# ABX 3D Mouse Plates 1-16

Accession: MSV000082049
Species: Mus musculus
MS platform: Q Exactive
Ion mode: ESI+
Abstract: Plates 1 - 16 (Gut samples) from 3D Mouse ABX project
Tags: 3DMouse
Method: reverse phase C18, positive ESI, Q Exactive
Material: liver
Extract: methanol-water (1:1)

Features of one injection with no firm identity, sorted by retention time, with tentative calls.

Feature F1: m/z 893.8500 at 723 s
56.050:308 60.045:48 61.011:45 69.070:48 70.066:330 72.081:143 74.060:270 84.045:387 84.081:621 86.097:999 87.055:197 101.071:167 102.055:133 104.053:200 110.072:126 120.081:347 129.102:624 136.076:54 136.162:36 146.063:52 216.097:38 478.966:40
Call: Low-mass fragments fit 136.076 C8H10NO+, 129.102 C6H13N2O+, 120.081 C8H10N+, 102.055 C4H8NO2+, 101.071 C4H9N2O+, 87.055 C3H7N2O+, 86.097 C5H12N+, 84.081 C5H10N+, 84.045 C4H6NO+, 74.060 C3H8NO+, 72.081 C4H10N+, 70.066 C4H8N+, 56.050 C3H6N+.

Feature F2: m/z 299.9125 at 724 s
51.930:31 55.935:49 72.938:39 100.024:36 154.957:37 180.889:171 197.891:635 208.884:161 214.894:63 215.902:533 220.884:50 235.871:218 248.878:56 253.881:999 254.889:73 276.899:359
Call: Reads as inorganic or metal-containing ion. Estimated probability 0.80.

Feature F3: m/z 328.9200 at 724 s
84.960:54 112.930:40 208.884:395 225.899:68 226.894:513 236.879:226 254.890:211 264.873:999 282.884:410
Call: Reads as inorganic or metal-containing ion. Estimated probability 0.80.

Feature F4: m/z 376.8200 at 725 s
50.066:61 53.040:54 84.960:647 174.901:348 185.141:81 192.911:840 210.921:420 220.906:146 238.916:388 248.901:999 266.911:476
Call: Reads as inorganic or metal-containing ion. Estimated probability 0.80.

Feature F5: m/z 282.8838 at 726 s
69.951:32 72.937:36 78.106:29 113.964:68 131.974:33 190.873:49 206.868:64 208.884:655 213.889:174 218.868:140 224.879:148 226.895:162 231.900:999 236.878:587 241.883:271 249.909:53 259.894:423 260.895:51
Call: Reads as inorganic or metal-containing ion. Estimated probability 0.80.

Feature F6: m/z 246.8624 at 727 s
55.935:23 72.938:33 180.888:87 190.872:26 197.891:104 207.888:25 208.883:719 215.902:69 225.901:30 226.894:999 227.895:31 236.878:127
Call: Reads as inorganic or metal-containing ion. Estimated probability 0.80.

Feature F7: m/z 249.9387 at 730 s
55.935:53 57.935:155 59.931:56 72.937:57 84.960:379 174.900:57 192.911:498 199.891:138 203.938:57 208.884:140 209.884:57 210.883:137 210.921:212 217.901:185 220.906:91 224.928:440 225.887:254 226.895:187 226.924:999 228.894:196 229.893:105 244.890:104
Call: Reads as inorganic or metal-containing ion. Estimated probability 0.80.

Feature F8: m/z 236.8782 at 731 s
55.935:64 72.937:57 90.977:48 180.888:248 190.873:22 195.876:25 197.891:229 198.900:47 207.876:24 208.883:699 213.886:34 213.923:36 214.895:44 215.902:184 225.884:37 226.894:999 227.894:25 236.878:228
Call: Reads as inorganic or metal-containing ion. Estimated probability 0.80.

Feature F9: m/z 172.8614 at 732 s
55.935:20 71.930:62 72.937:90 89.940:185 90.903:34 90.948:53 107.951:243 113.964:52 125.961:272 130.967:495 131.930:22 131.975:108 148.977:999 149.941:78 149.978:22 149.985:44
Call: Reads as inorganic or metal-containing ion. Estimated probability 0.80.

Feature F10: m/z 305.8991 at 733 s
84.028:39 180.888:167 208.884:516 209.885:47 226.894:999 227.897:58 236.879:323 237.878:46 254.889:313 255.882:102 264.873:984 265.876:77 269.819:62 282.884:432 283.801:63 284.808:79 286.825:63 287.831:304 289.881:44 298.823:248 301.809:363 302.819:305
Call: Reads as inorganic or metal-containing ion. Estimated probability 0.80.

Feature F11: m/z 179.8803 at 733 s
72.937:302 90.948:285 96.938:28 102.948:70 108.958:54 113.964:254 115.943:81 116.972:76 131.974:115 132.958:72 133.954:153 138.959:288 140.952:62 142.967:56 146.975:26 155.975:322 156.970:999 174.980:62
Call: Reads as inorganic or metal-containing ion. Estimated probability 0.80.

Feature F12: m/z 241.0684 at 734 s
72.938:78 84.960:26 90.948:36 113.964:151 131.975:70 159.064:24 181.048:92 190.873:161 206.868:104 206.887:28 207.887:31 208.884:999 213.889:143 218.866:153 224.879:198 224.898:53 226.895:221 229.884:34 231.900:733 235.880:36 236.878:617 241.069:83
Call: Ion formula C9H14NaO6+; adduct and structure open. Much of the strong signal is not assigned to this ion.

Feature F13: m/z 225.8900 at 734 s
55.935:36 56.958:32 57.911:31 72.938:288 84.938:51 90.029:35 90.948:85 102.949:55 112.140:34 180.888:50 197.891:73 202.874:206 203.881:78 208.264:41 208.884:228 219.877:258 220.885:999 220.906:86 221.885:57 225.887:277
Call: Reads as inorganic or metal-containing ion. Estimated probability 0.80.

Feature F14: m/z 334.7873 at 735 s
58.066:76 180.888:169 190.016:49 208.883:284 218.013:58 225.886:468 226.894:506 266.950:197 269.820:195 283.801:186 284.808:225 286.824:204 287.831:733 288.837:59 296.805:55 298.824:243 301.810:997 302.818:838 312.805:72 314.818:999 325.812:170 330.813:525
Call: Reads as inorganic or metal-containing ion. Estimated probability 0.80.

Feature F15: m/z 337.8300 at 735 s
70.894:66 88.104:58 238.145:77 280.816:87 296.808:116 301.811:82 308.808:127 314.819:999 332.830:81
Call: Reads as inorganic or metal-containing ion. This scan alone may not settle the call. Estimated probability 0.78.

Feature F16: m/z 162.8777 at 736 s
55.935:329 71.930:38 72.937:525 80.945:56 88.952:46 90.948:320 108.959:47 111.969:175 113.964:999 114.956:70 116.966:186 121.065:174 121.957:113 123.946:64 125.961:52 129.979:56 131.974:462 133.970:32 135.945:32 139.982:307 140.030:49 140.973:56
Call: Reads as inorganic or metal-containing ion. Estimated probability 0.80.

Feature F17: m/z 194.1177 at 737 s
58.066:225[C3H8N+ loss of C8H8O2] 72.937:28 107.049:28 113.845:16 113.964:75 131.975:25 135.044:754[C8H7O2+ loss of C3H9N] 136.048:17 141.970:51 149.060:16 170.914:125 170.973:76 180.888:23 188.925:321 194.118:999[precursor]
Call: [M]+ of C11H16NO2; a weak lead is (4-carboxyphenyl)methyl-trimethylazanium, C[N+](C)(C)Cc1ccc(C(=O)O)cc1 or something close to it. Estimated probability 0.51.
Possible structures for C11H16NO2 [M]+ (probability): (4-carboxyphenyl)methyl-trimethylazanium, C[N+](C)(C)Cc1ccc(C(=O)O)cc1, p=0.39; (3-carboxyphenyl)methyl-trimethylazanium, C[N+](C)(C)Cc1cccc(C(=O)O)c1, p=0.03; none of these, p=0.58

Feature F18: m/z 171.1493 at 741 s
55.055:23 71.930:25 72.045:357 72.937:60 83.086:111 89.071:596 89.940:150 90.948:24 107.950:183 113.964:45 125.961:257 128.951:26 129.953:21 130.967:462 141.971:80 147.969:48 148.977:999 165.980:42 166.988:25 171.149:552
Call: Best ion formula, uncertain: C9H19N2O+. Much of the strong signal is not assigned to this ion.

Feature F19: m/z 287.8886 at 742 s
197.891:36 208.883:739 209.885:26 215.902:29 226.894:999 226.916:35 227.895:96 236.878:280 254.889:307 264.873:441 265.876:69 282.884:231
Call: Reads as inorganic or metal-containing ion. Estimated probability 0.80.

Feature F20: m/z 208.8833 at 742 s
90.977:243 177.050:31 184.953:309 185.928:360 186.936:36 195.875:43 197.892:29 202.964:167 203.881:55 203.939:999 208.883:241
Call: Reads as inorganic or metal-containing ion. Estimated probability 0.80.

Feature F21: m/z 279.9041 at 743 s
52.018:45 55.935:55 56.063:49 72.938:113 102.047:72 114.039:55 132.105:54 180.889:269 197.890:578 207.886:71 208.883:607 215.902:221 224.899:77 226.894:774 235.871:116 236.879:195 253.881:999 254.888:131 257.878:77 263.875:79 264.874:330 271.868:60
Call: Reads as inorganic or metal-containing ion. Estimated probability 0.80.

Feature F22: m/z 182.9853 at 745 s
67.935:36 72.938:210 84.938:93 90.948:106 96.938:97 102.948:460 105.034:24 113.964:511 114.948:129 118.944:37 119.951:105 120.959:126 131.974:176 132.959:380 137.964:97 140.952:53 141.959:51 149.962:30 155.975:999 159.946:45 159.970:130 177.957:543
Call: Reads as inorganic or metal-containing ion. Estimated probability 0.80.
